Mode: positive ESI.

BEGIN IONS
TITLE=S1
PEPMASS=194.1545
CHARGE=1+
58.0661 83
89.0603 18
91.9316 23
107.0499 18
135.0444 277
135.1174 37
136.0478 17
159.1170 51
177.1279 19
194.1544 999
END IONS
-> Likely formula C12H19NO ([M+H]+, ion C12H20NO+). Eluted at 3.0 min.

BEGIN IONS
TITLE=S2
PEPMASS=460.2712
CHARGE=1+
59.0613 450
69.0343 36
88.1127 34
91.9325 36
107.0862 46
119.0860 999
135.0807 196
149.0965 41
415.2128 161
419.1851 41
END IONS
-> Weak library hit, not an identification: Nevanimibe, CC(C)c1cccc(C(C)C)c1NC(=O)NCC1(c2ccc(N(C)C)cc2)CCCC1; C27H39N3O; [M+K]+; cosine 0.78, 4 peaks. Candidate ion formulas, none certain: C27H34N5O2+ (score 0.12, explains 76%). By mass alone: 119.0860 C9H11+, 59.0613 C2H7N2+. Eluted at 2.8 min.

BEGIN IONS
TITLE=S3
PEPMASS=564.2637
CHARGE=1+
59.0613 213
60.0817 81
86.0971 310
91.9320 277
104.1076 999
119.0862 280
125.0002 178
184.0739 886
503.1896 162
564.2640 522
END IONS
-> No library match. No formula scored well. By mass alone: 119.0862 C9H11+, 104.1076 C5H14NO+, 86.0971 C5H12N+, 60.0817 C3H10N+, 59.0613 C2H7N2+. Commonly read as 104.1076 (choline), though other structures fit. Eluted at 3.0 min.

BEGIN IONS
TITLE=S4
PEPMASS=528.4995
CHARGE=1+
57.0708 661 C4H9+
59.0613 999
71.0863 893 C5H11+
85.1020 596 C6H13+
101.0604 329 C5H9O2+
111.0448 261 C6H7O2+
129.0550 393 C6H9O3+
147.0657 336 C6H11O4+
311.2589 408
387.2889 346
END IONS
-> Likely formula C32H62O4 ([M+NH4]+, ion C32H66NO4+). Eluted at 3.2 min.
Structure candidates for C32H62O4 [M+NH4]+, most likely first: 16% bis(11-methyldodecyl) hexanedioate, CC(C)CCCCCCCCCCOC(=O)CCCCC(=O)OCCCCCCCCCCC(C)C; 12% ditridecyl hexanedioate, CCCCCCCCCCCCCOC(=O)CCCCC(=O)OCCCCCCCCCCCCC; 72% something else

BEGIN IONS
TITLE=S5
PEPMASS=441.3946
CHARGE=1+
57.0707 384 C4H9+
59.0613 999
71.0863 433 C5H11+
85.1017 227 C6H13+
87.0451 62 C4H7O2+
101.0604 420 C5H9O2+
111.0443 344 C6H7O2+
129.0551 448 C6H9O3+
147.0650 212 C6H11O4+
221.0129 67
END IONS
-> Likely formula C27H52O4 ([M+H]+, ion C27H53O4+). Likely class: Fatty Acyls. Eluted at 3.2 min.
Structure candidates for C27H52O4 [M+H]+, most likely first: 14% CCCCCCCCCCCCCOC(=O)CCCCC(=O)OCCCCCCCC (in silico); 86% something else

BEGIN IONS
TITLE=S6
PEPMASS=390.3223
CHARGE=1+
69.0707 106 C5H9+
71.0864 175 C5H11+
83.0863 116 C6H11+
97.1018 118 C7H13+
113.0966 103 C7H13O+
149.0237 999
167.0343 119
299.2587 151 C18H35O3+ (loss of C3H9NO2)
355.2848 646 C21H39O4+ (loss of H2O + NH3)
356.2879 113
END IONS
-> Likely formula C21H40O5 ([M+NH4]+, ion C21H44NO5+). Eluted at 3.0 min.

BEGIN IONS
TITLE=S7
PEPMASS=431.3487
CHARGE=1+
59.0613 999 C2H7N2+
69.0343 26
107.0861 50 C8H11+
119.0860 333 C9H11+
135.0808 116 C9H11O+
415.2125 32
END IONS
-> Tentative composition C23H47N2O5+. This ion alone may not settle the call. Eluted at 3.0 min.

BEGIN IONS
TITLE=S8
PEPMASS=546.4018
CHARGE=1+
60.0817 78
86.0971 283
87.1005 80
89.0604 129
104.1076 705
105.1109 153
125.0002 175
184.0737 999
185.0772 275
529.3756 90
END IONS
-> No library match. No formula scored well. By mass alone: 104.1076 C5H14NO+, 89.0604 C4H9O2+, 86.0971 C5H12N+, 60.0817 C3H10N+. Commonly read as 104.1076 (choline), though other structures fit. Eluted at 3.2 min.

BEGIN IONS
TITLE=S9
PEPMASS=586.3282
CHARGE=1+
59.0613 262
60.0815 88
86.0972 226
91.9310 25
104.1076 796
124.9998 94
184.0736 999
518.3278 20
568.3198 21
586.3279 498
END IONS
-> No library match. Candidate ion formulas, none certain: C35H44N3O5+ (score 0.18, explains 82%). By mass alone: 104.1076 C5H14NO+, 86.0972 C5H12N+, 60.0815 C3H10N+, 59.0613 C2H7N2+. Commonly read as 104.1076 (choline), though other structures fit. Eluted at 2.9 min.

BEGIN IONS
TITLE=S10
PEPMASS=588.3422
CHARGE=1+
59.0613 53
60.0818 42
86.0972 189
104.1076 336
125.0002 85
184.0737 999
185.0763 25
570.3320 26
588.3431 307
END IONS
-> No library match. No formula scored well. By mass alone: 104.1076 C5H14NO+, 86.0972 C5H12N+, 59.0613 C2H7N2+. Commonly read as 104.1076 (choline), though other structures fit. Eluted at 3.1 min.

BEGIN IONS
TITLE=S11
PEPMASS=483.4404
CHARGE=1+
57.0708 576 C4H9+
59.0613 999
71.0863 517 C5H11+
85.1019 476 C6H13+
101.0606 297 C5H9O2+
111.0448 227 C6H7O2+
129.0554 272 C6H9O3+
147.0657 286 C6H11O4+
184.0737 59
297.2423 186 C18H33O3+
END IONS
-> Likely formula C30H58O4 ([M+H]+, ion C30H59O4+). Likely class: Fatty Acyls. A better scan would help confirm this. Eluted at 3.1 min.
Structure candidates for C30H58O4 [M+H]+, most likely first: 21% bis(10-methylundecyl) hexanedioate, CC(C)CCCCCCCCCOC(=O)CCCCC(=O)OCCCCCCCCCC(C)C; 8% didodecyl hexanedioate, CCCCCCCCCCCCOC(=O)CCCCC(=O)OCCCCCCCCCCCC; 4% bis(2-ethyldecyl) hexanedioate, CCCCCCCCC(CC)COC(=O)CCCCC(=O)OCC(CC)CCCCCCCC; 4% bis(2-butyloctyl) hexanedioate, CCCCCCC(CCCC)COC(=O)CCCCC(=O)OCC(CCCC)CCCCCC; 63% something else

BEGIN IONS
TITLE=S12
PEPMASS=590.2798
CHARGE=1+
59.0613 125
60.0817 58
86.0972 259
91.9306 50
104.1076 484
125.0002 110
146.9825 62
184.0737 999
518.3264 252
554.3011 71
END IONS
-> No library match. Candidate ion formulas, none certain: C32H45KN3O3S+ (score 0.53, explains 89%). Top candidate: [M+K]+ of C32H45N3O3S. Assuming C32H45KN3O3S+: assigned ions: 125.0002 C4H6KO2+, 104.1076 C5H14NO+, 86.0972 C5H12N+, 60.0817 C3H10N+, 59.0613 C2H7N2+. Eluted at 2.9 min.

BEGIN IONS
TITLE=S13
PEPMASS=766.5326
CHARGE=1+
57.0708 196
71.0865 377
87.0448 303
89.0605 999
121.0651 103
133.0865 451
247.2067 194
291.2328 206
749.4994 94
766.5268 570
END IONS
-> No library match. No formula scored well. By mass alone: 89.0605 C4H9O2+, 87.0448 C4H7O2+, 71.0865 C5H11+, 57.0708 C4H9+. Commonly read as 89.0605 (polyethylene glycol unit), though other structures fit. Eluted at 3.0 min.

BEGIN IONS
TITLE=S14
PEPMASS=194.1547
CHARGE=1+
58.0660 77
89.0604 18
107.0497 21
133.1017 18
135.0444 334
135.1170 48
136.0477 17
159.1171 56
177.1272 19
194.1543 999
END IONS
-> Likely formula C12H19NO ([M+H]+, ion C12H20NO+). Eluted at 2.8 min.

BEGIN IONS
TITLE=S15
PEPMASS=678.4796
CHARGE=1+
71.0863 413 C5H11+
85.1019 205 C6H13+
87.0447 200 C4H7O2+
89.0604 999 C4H9O2+
121.0652 198 C8H9O+
133.0863 511 C6H13O3+
247.2058 242 C17H27O+
291.2319 195 C19H31O2+
661.4525 309 C35H65O11+ (loss of NH3)
678.4786 528 precursor
END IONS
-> Tentatively CC(C)CCCCCCc1ccc(OCCOCCOCCOCCOCCOCCOCCOCCOCCOCCO)cc1 or a related isomer (C35H64O11, [M+NH4]+). Eluted at 3.2 min.
Structure candidates for C35H64O11 [M+NH4]+, most likely first: 29% CCCCCCCCCc1ccc(OCCOCCOCCOCCOCCOCCOCCOCCOCCOCCO)cc1; 14% CCCCCCC(C)(C)c1ccc(OCCOCCOCCOCCOCCOCCOCCOCCOCCOCCO)cc1; 6% CC(C)C(C)CC(C)(C)c1ccc(OCCOCCOCCOCCOCCOCCOCCOCCOCCOCCO)cc1; 3% CC(C)CCCCCCc1ccc(OCCOCCOCCOCCOCCOCCOCCOCCOCCOCCO)cc1; 48% something else

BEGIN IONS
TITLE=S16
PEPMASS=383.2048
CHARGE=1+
59.0501 79 C3H7O+
59.0613 98
81.0707 215 C6H9+
87.0448 34 C4H7O2+
91.9306 26
95.0864 29 C7H11+
103.0759 243 C5H11O2+
107.0857 28 C8H11+
119.0855 40 C9H11+
383.2045 999 precursor
END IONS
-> [M+Na]+ of C18H32O7; best candidate, uncertain: Tributyl citrate, CCCCOC(=O)CC(O)(CC(=O)OCCCC)C(=O)OCCCC. The call may need more than this one scan. Eluted at 3.1 min.
Structure candidates for C18H32O7 [M+Na]+, most likely first: 54% Tributyl citrate, CCCCOC(=O)CC(O)(CC(=O)OCCCC)C(=O)OCCCC; 46% something else

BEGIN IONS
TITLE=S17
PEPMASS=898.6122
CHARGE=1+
71.0863 333 C5H11+
85.1020 90 C6H13+
87.0448 310 C4H7O2+
89.0604 999 C4H9O2+
91.9317 418
133.0865 413 C6H13O3+
177.1127 90 C8H17O4+
247.2068 240 C17H27O+
291.2321 213 C19H31O2+
898.6075 514 precursor
END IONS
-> Tentatively CCCCCCCCCc1ccc(OCCOCCOCCOCCOCCOCCOCCOCCOCCOCCOCCOCCOCCOCCOCCO)cc1 or a related isomer (C45H84O16, [M+NH4]+). Eluted at 2.9 min.
Structure candidates for C45H84O16 [M+NH4]+, most likely first: 38% CCCCCCCCCc1ccc(OCCOCCOCCOCCOCCOCCOCCOCCOCCOCCOCCOCCOCCOCCOCCO)cc1; 6% CCCCCCCCCc1ccccc1OCCOCCOCCOCCOCCOCCOCCOCCOCCOCCOCCOCCOCCOCCOCCO; 4% CCC(C)CCC(CC)c1ccc(OCCOCCOCCOCCOCCOCCOCCOCCOCCOCCOCCOCCOCCOCCOCCO)cc1; 4% CCCCCCC(C)(C)c1ccc(OCCOCCOCCOCCOCCOCCOCCOCCOCCOCCOCCOCCOCCOCCOCCO)cc1; 3% CCCCCC(C)(CC)c1ccc(OCCOCCOCCOCCOCCOCCOCCOCCOCCOCCOCCOCCOCCOCCOCCO)cc1; 45% something else

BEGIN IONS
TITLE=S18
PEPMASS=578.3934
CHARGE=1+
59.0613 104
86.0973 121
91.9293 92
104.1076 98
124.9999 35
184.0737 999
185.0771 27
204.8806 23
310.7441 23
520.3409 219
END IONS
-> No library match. No formula scored well. By mass alone: 104.1076 C5H14NO+, 86.0973 C5H12N+, 59.0613 C2H7N2+. Eluted at 3.2 min.

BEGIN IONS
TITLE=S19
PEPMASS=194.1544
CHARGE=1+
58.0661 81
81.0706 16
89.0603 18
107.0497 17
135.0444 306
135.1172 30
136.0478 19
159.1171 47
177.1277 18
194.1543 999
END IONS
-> Likely formula C12H19NO ([M+H]+, ion C12H20NO+). Eluted at 3.2 min.

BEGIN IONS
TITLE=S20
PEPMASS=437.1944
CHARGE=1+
57.0707 23 C4H9+
59.0612 87
71.0863 95 C5H11+
89.0605 102
91.9327 28
93.0708 18 C7H9+
102.1282 39
121.0654 37 C8H9O+
133.0865 36
437.1938 999 precursor
END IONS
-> Tentative composition C24H30NaO6+. A better scan would help confirm this. Eluted at 3.0 min.

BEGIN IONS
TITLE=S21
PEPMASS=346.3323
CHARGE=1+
57.0707 31 C4H9+
70.0660 69 C4H8N+
88.0764 150 C4H10NO+
102.0919 81 C5H12NO+
173.0366 33
229.0997 24
284.2952 380 C18H38NO+ (loss of C2H6O2)
285.2993 41
328.3201 24 C20H42NO2+ (loss of H2O)
346.3319 999 precursor
END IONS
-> Tentatively 2-[2-(2-hydroxyethoxy)ethyl-tetradecylamino]ethanol, CCCCCCCCCCCCCCN(CCO)CCOCCO or a related isomer (C20H43NO3, [M+H]+). Eluted at 3.0 min.
Structure candidates for C20H43NO3 [M+H]+, most likely first: 53% 2-[2-(2-hydroxyethoxy)ethyl-tetradecylamino]ethanol, CCCCCCCCCCCCCCN(CCO)CCOCCO; 47% something else

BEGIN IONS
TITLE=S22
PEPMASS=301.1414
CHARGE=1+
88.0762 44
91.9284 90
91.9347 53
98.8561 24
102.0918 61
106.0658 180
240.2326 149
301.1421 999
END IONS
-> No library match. No formula scored well. By mass alone: 106.0658 C7H8N+, 88.0762 C4H10NO+. Eluted at 3.2 min.

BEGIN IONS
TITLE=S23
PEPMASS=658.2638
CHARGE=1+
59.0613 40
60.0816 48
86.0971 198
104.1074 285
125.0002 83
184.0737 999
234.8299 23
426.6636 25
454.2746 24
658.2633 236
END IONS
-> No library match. No formula scored well. By mass alone: 104.1074 C5H14NO+, 86.0971 C5H12N+. Commonly read as 104.1074 (choline), though other structures fit. Eluted at 2.8 min.

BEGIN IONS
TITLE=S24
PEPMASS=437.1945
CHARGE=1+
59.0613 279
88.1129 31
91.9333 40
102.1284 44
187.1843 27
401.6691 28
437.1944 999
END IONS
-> Tentative composition C24H30NaO6+. This ion alone may not settle the call. Eluted at 3.3 min.

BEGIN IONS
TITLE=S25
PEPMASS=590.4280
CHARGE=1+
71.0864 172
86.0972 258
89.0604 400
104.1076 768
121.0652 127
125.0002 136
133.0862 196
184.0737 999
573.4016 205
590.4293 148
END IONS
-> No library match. No formula scored well. Mass differences fit NH3 to 573.4016. By mass alone: 104.1076 C5H14NO+, 89.0604 C4H9O2+, 86.0972 C5H12N+, 71.0864 C5H11+. Commonly read as 104.1076 (choline), 89.0604 (polyethylene glycol unit), though other structures fit. Eluted at 3.2 min.

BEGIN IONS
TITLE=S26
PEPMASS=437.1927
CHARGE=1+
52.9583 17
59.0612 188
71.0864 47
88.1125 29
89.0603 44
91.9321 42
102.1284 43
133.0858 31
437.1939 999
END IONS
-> Tentative composition C24H30NaO6+. A better scan would help confirm this. Eluted at 3.1 min.

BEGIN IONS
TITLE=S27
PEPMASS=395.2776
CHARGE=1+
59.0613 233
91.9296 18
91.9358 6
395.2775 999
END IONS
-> Ion formula C21H40NaO5+; adduct and structure open. This ion alone may not settle the call. Eluted at 3.1 min.

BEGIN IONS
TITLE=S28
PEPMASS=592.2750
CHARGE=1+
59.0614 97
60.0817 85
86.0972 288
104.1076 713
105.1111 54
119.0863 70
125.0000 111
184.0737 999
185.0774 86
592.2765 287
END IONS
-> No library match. No formula scored well. By mass alone: 119.0863 C9H11+, 104.1076 C5H14NO+, 86.0972 C5H12N+, 60.0817 C3H10N+, 59.0614 C2H7N2+. Commonly read as 104.1076 (choline), though other structures fit. Eluted at 3.1 min.

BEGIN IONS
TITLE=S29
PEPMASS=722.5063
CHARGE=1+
59.0615 282
71.0866 310 C5H11+
87.0451 253 C4H7O2+
89.0604 999 C4H9O2+
91.9308 164
133.0862 434 C6H13O3+
247.2066 209 C17H27O+
291.2331 269 C19H31O2+
705.4793 124 C37H69O12+ (loss of NH3)
722.5074 452 precursor
END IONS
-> Tentatively CCCCCCCCCc1ccc(OCCOCCOCCOCCOCCOCCOCCOCCOCCOCCOCCO)cc1 or a related isomer (C37H68O12, [M+NH4]+). Likely class: Phenol ethers. Eluted at 3.0 min.
Structure candidates for C37H68O12 [M+NH4]+, most likely first: 35% CCCCCCCCCc1ccc(OCCOCCOCCOCCOCCOCCOCCOCCOCCOCCOCCO)cc1; 11% CCCCCCC(C)(C)c1ccc(OCCOCCOCCOCCOCCOCCOCCOCCOCCOCCOCCO)cc1; 7% CCC(C)CCC(CC)c1ccc(OCCOCCOCCOCCOCCOCCOCCOCCOCCOCCOCCO)cc1; 47% something else

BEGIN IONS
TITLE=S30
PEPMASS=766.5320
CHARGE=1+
71.0864 339 C5H11+
85.1018 217 C6H13+
87.0449 288 C4H7O2+
89.0604 999 C4H9O2+
121.0652 200 C8H9O+
133.0862 434 C6H13O3+
177.1127 147 C8H17O4+
247.2056 200 C17H27O+
291.2324 231 C19H31O2+
766.5328 330 precursor
END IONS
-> Tentatively CCCCCCCCCc1ccc(OCCOCCOCCOCCOCCOCCOCCOCCOCCOCCOCCOCCO)cc1 or a related isomer (C39H72O13, [M+NH4]+). Likely class: Phenol ethers. Eluted at 3.3 min.
Structure candidates for C39H72O13 [M+NH4]+, most likely first: 34% CCCCCCCCCc1ccc(OCCOCCOCCOCCOCCOCCOCCOCCOCCOCCOCCOCCO)cc1; 10% CCCCCCC(C)(C)c1ccc(OCCOCCOCCOCCOCCOCCOCCOCCOCCOCCOCCOCCO)cc1; 6% CCC(C)CCC(CC)c1ccc(OCCOCCOCCOCCOCCOCCOCCOCCOCCOCCOCCOCCO)cc1; 3% CCCCC(CCCC)c1ccc(OCCOCCOCCOCCOCCOCCOCCOCCOCCOCCOCCOCCO)cc1; 47% something else

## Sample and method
Organism: Homo sapiens
Instrument: Q-Exactive
Preparation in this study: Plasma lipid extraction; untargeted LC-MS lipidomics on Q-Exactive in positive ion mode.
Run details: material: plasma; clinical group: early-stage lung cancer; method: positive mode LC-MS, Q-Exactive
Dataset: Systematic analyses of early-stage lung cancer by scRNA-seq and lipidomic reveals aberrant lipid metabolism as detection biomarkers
